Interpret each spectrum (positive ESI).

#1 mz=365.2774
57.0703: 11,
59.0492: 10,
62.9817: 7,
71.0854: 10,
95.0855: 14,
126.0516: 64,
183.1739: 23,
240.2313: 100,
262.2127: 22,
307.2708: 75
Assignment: [M+Na]+ of C19H38N2O3; probably Lauramidopropyl betaine, CCCCCCCCCCCC(=O)NCCC[N+](C)(C)CC(=O)[O-] or a near isomer. Likely class: Carboxylic acids and derivatives. Retention time: 5.2 min.
Chance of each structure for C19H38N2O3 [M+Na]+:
Lauramidopropyl betaine, CCCCCCCCCCCC(=O)NCCC[N+](C)(C)CC(=O)[O-] 45%
none of these 55%
Assigned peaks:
57.0703: C4H9+
59.0492: C3H7O+
71.0854: C5H11+
95.0855: C7H11+
126.0516: C4H9NNaO2+
183.1739: C12H23O+
240.2313: C15H30NO+
262.2127: C15H29NNaO+
307.2708: C17H36N2NaO+ (C2H2O2 lost)

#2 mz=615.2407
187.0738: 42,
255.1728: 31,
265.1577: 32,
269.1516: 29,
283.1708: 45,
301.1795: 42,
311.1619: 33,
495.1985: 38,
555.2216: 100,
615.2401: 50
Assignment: Tentative composition C30H40NaO12+. Retention time: 5.2 min.
Chance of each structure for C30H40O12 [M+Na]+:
Esulatin B, C=C1C(OC(C)=O)CC(=O)C(C)(C)C=CC(C)C(=O)C2(OC(C)=O)CC(C)(OC(C)=O)C(OC(C)=O)C2C1OC(C)=O 29%
C=C1C(OC(C)=O)C(OC(C)=O)C(=O)C(C)(C)C=CC(C)C(=O)C2(OC(C)=O)CC(C)C(OC(C)=O)C2C1OC(C)=O 12%
none of these 59%
Assigned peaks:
283.1708: C19H23O2+
615.2401: C30H40NaO12+ (precursor)

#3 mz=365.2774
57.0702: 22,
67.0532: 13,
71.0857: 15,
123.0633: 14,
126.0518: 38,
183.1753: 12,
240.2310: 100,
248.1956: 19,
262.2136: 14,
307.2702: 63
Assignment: [M+Na]+ of C19H38N2O3; probably Lauramidopropyl betaine, CCCCCCCCCCCC(=O)NCCC[N+](C)(C)CC(=O)[O-] or a near isomer. Likely class: Carboxylic acids and derivatives. Retention time: 5.2 min.
Chance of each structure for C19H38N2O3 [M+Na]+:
Lauramidopropyl betaine, CCCCCCCCCCCC(=O)NCCC[N+](C)(C)CC(=O)[O-] 82%
none of these 18%
Assigned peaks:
57.0702: C4H9+
71.0857: C5H11+
126.0518: C4H9NNaO2+
183.1753: C12H23O+
240.2310: C15H30NO+
262.2136: C15H29NNaO+
307.2702: C17H36N2NaO+ (C2H2O2 lost)

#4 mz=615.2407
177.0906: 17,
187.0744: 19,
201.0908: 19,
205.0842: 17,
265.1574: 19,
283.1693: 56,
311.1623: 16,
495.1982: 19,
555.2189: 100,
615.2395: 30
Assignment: Tentative composition C30H40NaO12+. Retention time: 5.2 min.
Chance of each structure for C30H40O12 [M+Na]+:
Esulatin B, C=C1C(OC(C)=O)CC(=O)C(C)(C)C=CC(C)C(=O)C2(OC(C)=O)CC(C)(OC(C)=O)C(OC(C)=O)C2C1OC(C)=O 20%
C=C1C(OC(C)=O)C(OC(C)=O)C(=O)C(C)(C)C=CC(C)C(=O)C2(OC(C)=O)CC(C)C(OC(C)=O)C2C1OC(C)=O 4%
none of these 76%
Assigned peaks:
177.0906: C11H13O2+
201.0908: C13H13O2+
555.2189: C28H36NaO10+ (C2H4O2 lost)
615.2395: C30H40NaO12+ (precursor)

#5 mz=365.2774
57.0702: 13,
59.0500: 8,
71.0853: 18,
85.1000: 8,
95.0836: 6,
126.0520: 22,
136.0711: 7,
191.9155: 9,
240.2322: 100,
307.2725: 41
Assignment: [M+Na]+ of C19H38N2O3; probably Lauramidopropyl betaine, CCCCCCCCCCCC(=O)NCCC[N+](C)(C)CC(=O)[O-] or a near isomer. Likely class: Carboxylic acids and derivatives. Retention time: 5.2 min.
Chance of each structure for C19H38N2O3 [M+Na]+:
Lauramidopropyl betaine, CCCCCCCCCCCC(=O)NCCC[N+](C)(C)CC(=O)[O-] 82%
none of these 18%
Assigned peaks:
57.0702: C4H9+
59.0500: C3H7O+
71.0853: C5H11+
85.1000: C6H13+
126.0520: C4H9NNaO2+
240.2322: C15H30NO+

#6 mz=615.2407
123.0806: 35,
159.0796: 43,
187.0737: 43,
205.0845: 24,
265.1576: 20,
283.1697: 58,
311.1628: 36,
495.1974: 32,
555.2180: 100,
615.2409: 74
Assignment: Tentative composition C30H40NaO12+. Retention time: 5.2 min.
Chance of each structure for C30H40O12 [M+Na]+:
Esulatin B, C=C1C(OC(C)=O)CC(=O)C(C)(C)C=CC(C)C(=O)C2(OC(C)=O)CC(C)(OC(C)=O)C(OC(C)=O)C2C1OC(C)=O 29%
C=C1C(OC(C)=O)C(OC(C)=O)C(=O)C(C)(C)C=CC(C)C(=O)C2(OC(C)=O)CC(C)C(OC(C)=O)C2C1OC(C)=O 5%
none of these 66%
Assigned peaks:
123.0806: C8H11O+
283.1697: C19H23O2+
555.2180: C28H36NaO10+ (C2H4O2 lost)
615.2409: C30H40NaO12+ (precursor)

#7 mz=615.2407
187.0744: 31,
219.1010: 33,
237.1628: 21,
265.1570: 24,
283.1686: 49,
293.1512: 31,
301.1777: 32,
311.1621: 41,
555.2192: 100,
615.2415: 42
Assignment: Tentative composition C30H40NaO12+. Retention time: 5.2 min.
Chance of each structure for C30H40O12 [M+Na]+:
Esulatin B, C=C1C(OC(C)=O)CC(=O)C(C)(C)C=CC(C)C(=O)C2(OC(C)=O)CC(C)(OC(C)=O)C(OC(C)=O)C2C1OC(C)=O 38%
C=C1C(OC(C)=O)C(OC(C)=O)C(=O)C(C)(C)C=CC(C)C(=O)C2(OC(C)=O)CC(C)C(OC(C)=O)C2C1OC(C)=O 8%
none of these 54%
Assigned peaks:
555.2192: C28H36NaO10+ (C2H4O2 lost)
615.2415: C30H40NaO12+ (precursor)

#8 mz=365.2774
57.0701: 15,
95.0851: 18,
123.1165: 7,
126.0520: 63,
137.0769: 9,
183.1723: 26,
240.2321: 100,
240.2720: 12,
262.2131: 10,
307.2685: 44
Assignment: [M+Na]+ of C19H38N2O3; probably Lauramidopropyl betaine, CCCCCCCCCCCC(=O)NCCC[N+](C)(C)CC(=O)[O-] or a near isomer. Likely class: Carboxylic acids and derivatives. Retention time: 5.2 min.
Chance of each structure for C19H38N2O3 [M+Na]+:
Lauramidopropyl betaine, CCCCCCCCCCCC(=O)NCCC[N+](C)(C)CC(=O)[O-] 83%
none of these 17%
Assigned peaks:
57.0701: C4H9+
95.0851: C7H11+
123.1165: C9H15+
126.0520: C4H9NNaO2+
240.2321: C15H30NO+
262.2131: C15H29NNaO+

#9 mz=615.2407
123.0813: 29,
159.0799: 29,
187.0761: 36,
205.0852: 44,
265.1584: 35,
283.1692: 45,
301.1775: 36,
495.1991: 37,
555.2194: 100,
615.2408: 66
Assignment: Tentative composition C30H40NaO12+. Retention time: 5.3 min.
Chance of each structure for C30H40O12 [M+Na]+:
Esulatin B, C=C1C(OC(C)=O)CC(=O)C(C)(C)C=CC(C)C(=O)C2(OC(C)=O)CC(C)(OC(C)=O)C(OC(C)=O)C2C1OC(C)=O 38%
C=C1C(OC(C)=O)C(OC(C)=O)C(=O)C(C)(C)C=CC(C)C(=O)C2(OC(C)=O)CC(C)C(OC(C)=O)C2C1OC(C)=O 6%
none of these 56%
Assigned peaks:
123.0813: C8H11O+
159.0799: C11H11O+
187.0761: C12H11O2+
555.2194: C28H36NaO10+ (C2H4O2 lost)
615.2408: C30H40NaO12+ (precursor)

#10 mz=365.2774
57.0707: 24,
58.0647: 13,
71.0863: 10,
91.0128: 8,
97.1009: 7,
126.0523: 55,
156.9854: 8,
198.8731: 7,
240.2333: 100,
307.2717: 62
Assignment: [M+Na]+ of C19H38N2O3; probably Lauramidopropyl betaine, CCCCCCCCCCCC(=O)NCCC[N+](C)(C)CC(=O)[O-] or a near isomer. Likely class: Carboxylic acids and derivatives. Retention time: 5.3 min.
Chance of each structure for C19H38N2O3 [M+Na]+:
Lauramidopropyl betaine, CCCCCCCCCCCC(=O)NCCC[N+](C)(C)CC(=O)[O-] 82%
none of these 18%
Assigned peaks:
57.0707: C4H9+
58.0647: C3H8N+
71.0863: C5H11+
97.1009: C7H13+
126.0523: C4H9NNaO2+
240.2333: C15H30NO+

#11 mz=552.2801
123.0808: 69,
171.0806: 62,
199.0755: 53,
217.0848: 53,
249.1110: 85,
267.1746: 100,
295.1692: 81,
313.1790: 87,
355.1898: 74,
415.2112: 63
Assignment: Tentative composition C28H42NO10+. Retention time: 5.5 min.
Chance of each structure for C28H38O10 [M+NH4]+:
CC(=O)OC1C(C)=CC23OC2(CC(C)C3OC(C)=O)C(=O)C(C)C(OC(C)=O)C2C(C1OC(C)=O)C2(C)C 29%
Taxin B, CC(=O)OC1CC2C(OC(C)=O)C=C3CC(C)(C(=O)C(OC(C)=O)C(=C1C)C2(C)C)C(OC(C)=O)CC3O 7%
none of these 64%
Assigned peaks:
123.0808: C8H11O+
171.0806: C12H11O+
199.0755: C13H11O2+
217.0848: C13H13O3+
249.1110: C14H17O4+
267.1746: C19H23O+
295.1692: C20H23O2+
313.1790: C20H25O3+
355.1898: C22H27O4+
415.2112: C24H31O6+

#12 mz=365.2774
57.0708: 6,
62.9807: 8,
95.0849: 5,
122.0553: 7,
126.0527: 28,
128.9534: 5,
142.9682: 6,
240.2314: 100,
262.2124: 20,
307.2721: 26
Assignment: [M+Na]+ of C19H38N2O3; probably Lauramidopropyl betaine, CCCCCCCCCCCC(=O)NCCC[N+](C)(C)CC(=O)[O-] or a near isomer. Likely class: Carboxylic acids and derivatives. Retention time: 5.5 min.
Chance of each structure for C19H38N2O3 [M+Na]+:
Lauramidopropyl betaine, CCCCCCCCCCCC(=O)NCCC[N+](C)(C)CC(=O)[O-] 82%
none of these 18%
Assigned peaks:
57.0708: C4H9+
95.0849: C7H11+
126.0527: C4H9NNaO2+
240.2314: C15H30NO+
262.2124: C15H29NNaO+

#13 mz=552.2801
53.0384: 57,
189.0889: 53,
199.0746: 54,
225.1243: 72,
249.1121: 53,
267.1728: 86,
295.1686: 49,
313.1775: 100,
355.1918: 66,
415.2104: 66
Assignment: Tentative composition C28H42NO10+. Retention time: 5.5 min.
Chance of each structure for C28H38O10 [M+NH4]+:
CC(=O)OC1C(C)=CC23OC2(CC(C)C3OC(C)=O)C(=O)C(C)C(OC(C)=O)C2C(C1OC(C)=O)C2(C)C 17%
Taxin B, CC(=O)OC1CC2C(OC(C)=O)C=C3CC(C)(C(=O)C(OC(C)=O)C(=C1C)C2(C)C)C(OC(C)=O)CC3O 14%
C=C1C(OC(C)=O)CC(=O)C(C)(C)C=CC(C)C(=O)C2(OC(C)=O)CC(C)C(OC(C)=O)C2C1OC(C)=O 6%
none of these 63%
Assigned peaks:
53.0384: C4H5+
199.0746: C13H11O2+
249.1121: C14H17O4+
267.1728: C19H23O+
295.1686: C20H23O2+
313.1775: C20H25O3+
355.1918: C22H27O4+
415.2104: C24H31O6+

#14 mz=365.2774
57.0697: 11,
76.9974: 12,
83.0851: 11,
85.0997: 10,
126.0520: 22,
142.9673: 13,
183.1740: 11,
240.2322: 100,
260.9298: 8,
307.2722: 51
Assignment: [M+Na]+ of C19H38N2O3; probably Lauramidopropyl betaine, CCCCCCCCCCCC(=O)NCCC[N+](C)(C)CC(=O)[O-] or a near isomer. Likely class: Carboxylic acids and derivatives. Retention time: 5.5 min.
Chance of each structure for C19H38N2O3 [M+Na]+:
Lauramidopropyl betaine, CCCCCCCCCCCC(=O)NCCC[N+](C)(C)CC(=O)[O-] 82%
none of these 18%
Assigned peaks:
57.0697: C4H9+
83.0851: C6H11+
85.0997: C6H13+
126.0520: C4H9NNaO2+
183.1740: C12H23O+
240.2322: C15H30NO+

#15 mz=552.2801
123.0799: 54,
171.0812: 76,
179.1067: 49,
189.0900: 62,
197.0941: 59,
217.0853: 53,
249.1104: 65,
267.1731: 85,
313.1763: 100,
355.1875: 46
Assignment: Tentative composition C28H42NO10+. This scan alone may not settle the call. Retention time: 5.5 min.
Chance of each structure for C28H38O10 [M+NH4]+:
CC(=O)OC1C(C)=CC23OC2(CC(C)C3OC(C)=O)C(=O)C(C)C(OC(C)=O)C2C(C1OC(C)=O)C2(C)C 13%
Taxin B, CC(=O)OC1CC2C(OC(C)=O)C=C3CC(C)(C(=O)C(OC(C)=O)C(=C1C)C2(C)C)C(OC(C)=O)CC3O 10%
C=C1C(OC(C)=O)CC(=O)C(C)(C)C=CC(C)C(=O)C2(OC(C)=O)CC(C)C(OC(C)=O)C2C1OC(C)=O 4%
none of these 73%
Assigned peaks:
123.0799: C8H11O+
171.0812: C12H11O+
179.1067: C11H15O2+
189.0900: C12H13O2+
217.0853: C13H13O3+
249.1104: C14H17O4+
267.1731: C19H23O+
355.1875: C22H27O4+

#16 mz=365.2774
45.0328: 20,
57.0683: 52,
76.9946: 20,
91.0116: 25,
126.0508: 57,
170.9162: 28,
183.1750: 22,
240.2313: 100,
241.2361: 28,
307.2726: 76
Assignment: [M+Na]+ of C19H38N2O3; probably Lauramidopropyl betaine, CCCCCCCCCCCC(=O)NCCC[N+](C)(C)CC(=O)[O-] or a near isomer. Retention time: 5.5 min.
Chance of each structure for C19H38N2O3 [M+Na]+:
Lauramidopropyl betaine, CCCCCCCCCCCC(=O)NCCC[N+](C)(C)CC(=O)[O-] 78%
none of these 22%
Assigned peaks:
45.0328: C2H5O+
57.0683: C4H9+
183.1750: C12H23O+
240.2313: C15H30NO+

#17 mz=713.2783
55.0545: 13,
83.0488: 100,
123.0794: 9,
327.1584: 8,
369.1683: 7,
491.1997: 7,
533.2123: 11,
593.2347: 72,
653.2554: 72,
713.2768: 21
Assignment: Tentatively C=C1C(OC(C)=O)C(OC(=O)C(C)=CC)C(=O)C(C)(C)C=CC(C)C(=O)C2(OC(C)=O)CC(C)(OC(C)=O)C(OC(C)=O)C2C1OC(C)=O or a related isomer (C35H46O14, [M+Na]+). Likely class: Prenol lipids. Retention time: 5.5 min.
Chance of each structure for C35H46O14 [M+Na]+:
C=C1C(OC(C)=O)C(OC(=O)C(C)=CC)C(=O)C(C)(C)C=CC(C)C(=O)C2(OC(C)=O)CC(C)(OC(C)=O)C(OC(C)=O)C2C1OC(C)=O 9%
C=C1C(OC(=O)C(C)=CC)C(OC(C)=O)C(=O)C(C)(C)C=CC(C)C(=O)C2(OC(C)=O)CC(C)(OC(C)=O)C(OC(C)=O)C2C1OC(C)=O 4%
none of these 87%
Assigned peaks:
55.0545: C4H7+
83.0488: C5H7O+
491.1997: C27H32NaO7+
533.2123: C29H34NaO8+
653.2554: C33H42NaO12+ (C2H4O2 lost)
713.2768: C35H46NaO14+ (precursor)

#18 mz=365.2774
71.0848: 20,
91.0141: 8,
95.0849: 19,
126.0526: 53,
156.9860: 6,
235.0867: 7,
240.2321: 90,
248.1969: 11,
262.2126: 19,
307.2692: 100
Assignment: [M+Na]+ of C19H38N2O3; probably Lauramidopropyl betaine, CCCCCCCCCCCC(=O)NCCC[N+](C)(C)CC(=O)[O-] or a near isomer. Likely class: Carboxylic acids and derivatives. Retention time: 5.5 min.
Chance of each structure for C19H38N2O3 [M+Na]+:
Lauramidopropyl betaine, CCCCCCCCCCCC(=O)NCCC[N+](C)(C)CC(=O)[O-] 82%
none of these 18%
Assigned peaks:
71.0848: C5H11+
95.0849: C7H11+
126.0526: C4H9NNaO2+
240.2321: C15H30NO+
248.1969: C14H27NNaO+
262.2126: C15H29NNaO+
307.2692: C17H36N2NaO+ (C2H2O2 lost)

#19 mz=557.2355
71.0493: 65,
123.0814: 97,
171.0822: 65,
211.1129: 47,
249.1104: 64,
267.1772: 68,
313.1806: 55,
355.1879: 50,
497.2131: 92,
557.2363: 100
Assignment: Tentative composition C28H38NaO10+. Retention time: 5.5 min.
Chance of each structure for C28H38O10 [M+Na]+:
Taxin B, CC(=O)OC1CC2C(OC(C)=O)C=C3CC(C)(C(=O)C(OC(C)=O)C(=C1C)C2(C)C)C(OC(C)=O)CC3O 15%
C=C1C(OC(C)=O)CC(=O)C(C)(C)C=CC(C)C(=O)C2(OC(C)=O)CC(C)C(OC(C)=O)C2C1OC(C)=O 7%
C=C1C(=O)C23CC(O)C4C(C)(C)C(OC(C)=O)C(OC(C)=O)CC4(C)C2C(OC(C)=O)C(OC(C)=O)C1C3 3%
none of these 75%
Assigned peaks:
71.0493: C4H7O+
123.0814: C8H11O+
211.1129: C15H15O+
313.1806: C20H25O3+
497.2131: C26H34NaO8+ (C2H4O2 lost)
557.2363: C28H38NaO10+ (precursor)

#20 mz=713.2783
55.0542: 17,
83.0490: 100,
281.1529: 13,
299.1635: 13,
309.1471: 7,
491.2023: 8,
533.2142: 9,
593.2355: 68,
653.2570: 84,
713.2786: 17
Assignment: [M+Na]+ of C35H46O14; probably C=C1C(OC(C)=O)C(OC(=O)C(C)=CC)C(=O)C(C)(C)C=CC(C)C(=O)C2(OC(C)=O)CC(C)(OC(C)=O)C(OC(C)=O)C2C1OC(C)=O or a near isomer. Likely class: Prenol lipids. Retention time: 5.6 min.
Chance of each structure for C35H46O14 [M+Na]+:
C=C1C(OC(C)=O)C(OC(=O)C(C)=CC)C(=O)C(C)(C)C=CC(C)C(=O)C2(OC(C)=O)CC(C)(OC(C)=O)C(OC(C)=O)C2C1OC(C)=O 10%
C=C1C(OC(=O)C(C)=CC)C(OC(C)=O)C(=O)C(C)(C)C=CC(C)C(=O)C2(OC(C)=O)CC(C)(OC(C)=O)C(OC(C)=O)C2C1OC(C)=O 4%
none of these 86%
Assigned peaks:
55.0542: C4H7+
83.0490: C5H7O+
533.2142: C29H34NaO8+
653.2570: C33H42NaO12+ (C2H4O2 lost)
713.2786: C35H46NaO14+ (precursor)

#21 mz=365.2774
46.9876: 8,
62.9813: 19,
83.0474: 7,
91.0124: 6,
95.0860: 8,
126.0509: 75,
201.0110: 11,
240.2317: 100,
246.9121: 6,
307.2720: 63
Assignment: [M+Na]+ of C19H38N2O3; probably Lauramidopropyl betaine, CCCCCCCCCCCC(=O)NCCC[N+](C)(C)CC(=O)[O-] or a near isomer. Likely class: Carboxylic acids and derivatives. Retention time: 5.6 min.
Chance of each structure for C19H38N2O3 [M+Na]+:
Lauramidopropyl betaine, CCCCCCCCCCCC(=O)NCCC[N+](C)(C)CC(=O)[O-] 81%
none of these 19%
Assigned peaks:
83.0474: C3H8NaO+
95.0860: C7H11+
240.2317: C15H30NO+

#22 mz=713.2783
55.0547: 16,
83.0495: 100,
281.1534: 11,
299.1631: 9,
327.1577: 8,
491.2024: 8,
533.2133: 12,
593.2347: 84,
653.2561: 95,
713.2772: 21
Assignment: [M+Na]+ of C35H46O14; probably C=C1C(OC(C)=O)C(OC(=O)C(C)=CC)C(=O)C(C)(C)C=CC(C)C(=O)C2(OC(C)=O)CC(C)(OC(C)=O)C(OC(C)=O)C2C1OC(C)=O or a near isomer. Likely class: Prenol lipids. Retention time: 5.6 min.
Chance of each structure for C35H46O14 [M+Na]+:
C=C1C(OC(C)=O)C(OC(=O)C(C)=CC)C(=O)C(C)(C)C=CC(C)C(=O)C2(OC(C)=O)CC(C)(OC(C)=O)C(OC(C)=O)C2C1OC(C)=O 10%
C=C1C(OC(=O)C(C)=CC)C(OC(C)=O)C(=O)C(C)(C)C=CC(C)C(=O)C2(OC(C)=O)CC(C)(OC(C)=O)C(OC(C)=O)C2C1OC(C)=O 4%
none of these 86%
Assigned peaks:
55.0547: C4H7+
83.0495: C5H7O+
533.2133: C29H34NaO8+
653.2561: C33H42NaO12+ (C2H4O2 lost)
713.2772: C35H46NaO14+ (precursor)

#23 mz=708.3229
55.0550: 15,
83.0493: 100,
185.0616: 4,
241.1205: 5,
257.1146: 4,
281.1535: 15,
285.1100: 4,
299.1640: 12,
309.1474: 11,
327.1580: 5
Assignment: Tentatively C=C1C(OC(C)=O)C(OC(=O)C(C)=CC)C(=O)C(C)(C)C=CC(C)C(=O)C2(OC(C)=O)CC(C)(OC(C)=O)C(OC(C)=O)C2C1OC(C)=O or a related isomer (C35H46O14, [M+NH4]+). This ion alone may not settle the call. Retention time: 5.6 min.
Assigned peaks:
55.0550: C4H7+
83.0493: C5H7O+
241.1205: C16H17O2+
281.1535: C19H21O2+
299.1640: C19H23O3+
309.1474: C20H21O3+
327.1580: C20H23O4+

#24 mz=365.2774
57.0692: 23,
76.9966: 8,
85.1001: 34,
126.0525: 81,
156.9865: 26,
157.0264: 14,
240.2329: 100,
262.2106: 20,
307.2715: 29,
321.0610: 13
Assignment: [M+Na]+ of C19H38N2O3; probably Lauramidopropyl betaine, CCCCCCCCCCCC(=O)NCCC[N+](C)(C)CC(=O)[O-] or a near isomer. Likely class: Carboxylic acids and derivatives. Retention time: 5.6 min.
Chance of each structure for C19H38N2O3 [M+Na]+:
Lauramidopropyl betaine, CCCCCCCCCCCC(=O)NCCC[N+](C)(C)CC(=O)[O-] 80%
none of these 20%
Assigned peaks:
57.0692: C4H9+
85.1001: C6H13+
126.0525: C4H9NNaO2+
240.2329: C15H30NO+

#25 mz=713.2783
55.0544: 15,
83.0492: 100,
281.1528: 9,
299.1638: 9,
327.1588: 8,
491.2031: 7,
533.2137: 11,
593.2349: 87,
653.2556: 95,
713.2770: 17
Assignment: [M+Na]+ of C35H46O14; probably C=C1C(OC(C)=O)C(OC(=O)C(C)=CC)C(=O)C(C)(C)C=CC(C)C(=O)C2(OC(C)=O)CC(C)(OC(C)=O)C(OC(C)=O)C2C1OC(C)=O or a near isomer. Likely class: Prenol lipids. Retention time: 5.6 min.
Chance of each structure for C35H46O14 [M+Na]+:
C=C1C(OC(C)=O)C(OC(=O)C(C)=CC)C(=O)C(C)(C)C=CC(C)C(=O)C2(OC(C)=O)CC(C)(OC(C)=O)C(OC(C)=O)C2C1OC(C)=O 10%
C=C1C(OC(=O)C(C)=CC)C(OC(C)=O)C(=O)C(C)(C)C=CC(C)C(=O)C2(OC(C)=O)CC(C)(OC(C)=O)C(OC(C)=O)C2C1OC(C)=O 4%
none of these 86%
Assigned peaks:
55.0544: C4H7+
83.0492: C5H7O+
533.2137: C29H34NaO8+
653.2556: C33H42NaO12+ (C2H4O2 lost)
713.2770: C35H46NaO14+ (precursor)

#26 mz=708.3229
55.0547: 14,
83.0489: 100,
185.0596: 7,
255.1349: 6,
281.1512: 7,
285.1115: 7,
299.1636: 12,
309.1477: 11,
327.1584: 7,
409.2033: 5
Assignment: Tentatively C=C1C(OC(C)=O)C(OC(=O)C(C)=CC)C(=O)C(C)(C)C=CC(C)C(=O)C2(OC(C)=O)CC(C)(OC(C)=O)C(OC(C)=O)C2C1OC(C)=O or a related isomer (C35H46O14, [M+NH4]+). This ion alone may not settle the call. Retention time: 5.6 min.
Assigned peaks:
55.0547: C4H7+
83.0489: C5H7O+
185.0596: C12H9O2+
281.1512: C19H21O2+
285.1115: C17H17O4+
299.1636: C19H23O3+
309.1477: C20H21O3+
327.1584: C20H23O4+

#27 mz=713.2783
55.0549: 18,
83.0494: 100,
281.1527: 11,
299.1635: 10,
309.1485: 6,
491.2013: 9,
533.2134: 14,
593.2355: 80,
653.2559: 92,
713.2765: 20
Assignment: [M+Na]+ of C35H46O14; probably C=C1C(OC(C)=O)C(OC(=O)C(C)=CC)C(=O)C(C)(C)C=CC(C)C(=O)C2(OC(C)=O)CC(C)(OC(C)=O)C(OC(C)=O)C2C1OC(C)=O or a near isomer. Likely class: Prenol lipids. Retention time: 5.6 min.
Chance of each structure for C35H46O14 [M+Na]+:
C=C1C(OC(C)=O)C(OC(=O)C(C)=CC)C(=O)C(C)(C)C=CC(C)C(=O)C2(OC(C)=O)CC(C)(OC(C)=O)C(OC(C)=O)C2C1OC(C)=O 10%
C=C1C(OC(=O)C(C)=CC)C(OC(C)=O)C(=O)C(C)(C)C=CC(C)C(=O)C2(OC(C)=O)CC(C)(OC(C)=O)C(OC(C)=O)C2C1OC(C)=O 4%
none of these 86%
Assigned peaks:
55.0549: C4H7+
83.0494: C5H7O+
491.2013: C27H32NaO7+
533.2134: C29H34NaO8+
653.2559: C33H42NaO12+ (C2H4O2 lost)
713.2765: C35H46NaO14+ (precursor)

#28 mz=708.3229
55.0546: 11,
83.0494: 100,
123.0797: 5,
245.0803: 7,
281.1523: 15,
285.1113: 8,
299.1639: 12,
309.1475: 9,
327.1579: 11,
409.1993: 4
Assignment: Tentatively C=C1C(OC(C)=O)C(OC(=O)C(C)=CC)C(=O)C(C)(C)C=CC(C)C(=O)C2(OC(C)=O)CC(C)(OC(C)=O)C(OC(C)=O)C2C1OC(C)=O or a related isomer (C35H46O14, [M+NH4]+). This ion alone may not settle the call. Retention time: 5.6 min.
Assigned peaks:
55.0546: C4H7+
83.0494: C5H7O+
123.0797: C8H11O+
245.0803: C14H13O4+
281.1523: C19H21O2+
285.1113: C17H17O4+
299.1639: C19H23O3+
309.1475: C20H21O3+
327.1579: C20H23O4+
409.1993: C25H29O5+

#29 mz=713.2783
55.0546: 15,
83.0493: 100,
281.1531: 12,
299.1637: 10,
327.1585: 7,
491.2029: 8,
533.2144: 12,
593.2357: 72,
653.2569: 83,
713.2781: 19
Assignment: [M+Na]+ of C35H46O14; probably C=C1C(OC(C)=O)C(OC(=O)C(C)=CC)C(=O)C(C)(C)C=CC(C)C(=O)C2(OC(C)=O)CC(C)(OC(C)=O)C(OC(C)=O)C2C1OC(C)=O or a near isomer. Likely class: Prenol lipids. Retention time: 5.6 min.
Chance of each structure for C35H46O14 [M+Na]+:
C=C1C(OC(C)=O)C(OC(=O)C(C)=CC)C(=O)C(C)(C)C=CC(C)C(=O)C2(OC(C)=O)CC(C)(OC(C)=O)C(OC(C)=O)C2C1OC(C)=O 10%
C=C1C(OC(=O)C(C)=CC)C(OC(C)=O)C(=O)C(C)(C)C=CC(C)C(=O)C2(OC(C)=O)CC(C)(OC(C)=O)C(OC(C)=O)C2C1OC(C)=O 4%
none of these 86%
Assigned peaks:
55.0546: C4H7+
83.0493: C5H7O+
533.2144: C29H34NaO8+
653.2569: C33H42NaO12+ (C2H4O2 lost)
713.2781: C35H46NaO14+ (precursor)

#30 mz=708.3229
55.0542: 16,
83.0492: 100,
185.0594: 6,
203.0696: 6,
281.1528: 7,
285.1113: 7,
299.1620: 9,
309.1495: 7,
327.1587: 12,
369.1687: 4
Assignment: Tentatively C=C1C(OC(C)=O)C(OC(=O)C(C)=CC)C(=O)C(C)(C)C=CC(C)C(=O)C2(OC(C)=O)CC(C)(OC(C)=O)C(OC(C)=O)C2C1OC(C)=O or a related isomer (C35H46O14, [M+NH4]+). This ion alone may not settle the call. Retention time: 5.6 min.
Assigned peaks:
55.0542: C4H7+
83.0492: C5H7O+
185.0594: C12H9O2+
203.0696: C12H11O3+
281.1528: C19H21O2+
285.1113: C17H17O4+
299.1620: C19H23O3+
309.1495: C20H21O3+
327.1587: C20H23O4+
369.1687: C22H25O5+

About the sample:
Organism or sample type: Euphorbia amygdaloides ssp semiperfoliata
Study design: Supercritical fluid chromatography MS/MS of an extract and fractions from the plant Euphorbia amygdaloides ssp semiperfoliata collected in Corsica. The data characterise diterpene content of the extract and its fractions.
Preparation in this study: Plant extract and fractions analysed by supercritical fluid chromatography (CO2 with ethanol) on an Agilent 6540 QTOF.
Method: SFC-QTOF MS/MS, Agilent 6540, CO2 with ethanol
Project: SFC-MS/MS of extract and fractions from Euphorbia amygdaloides ssp semiperfoliata (Euphorbiaceae, plant)
Keywords: Euphorbia, Diterpene, SFC, QTOF, Supercritical fluid chromatography
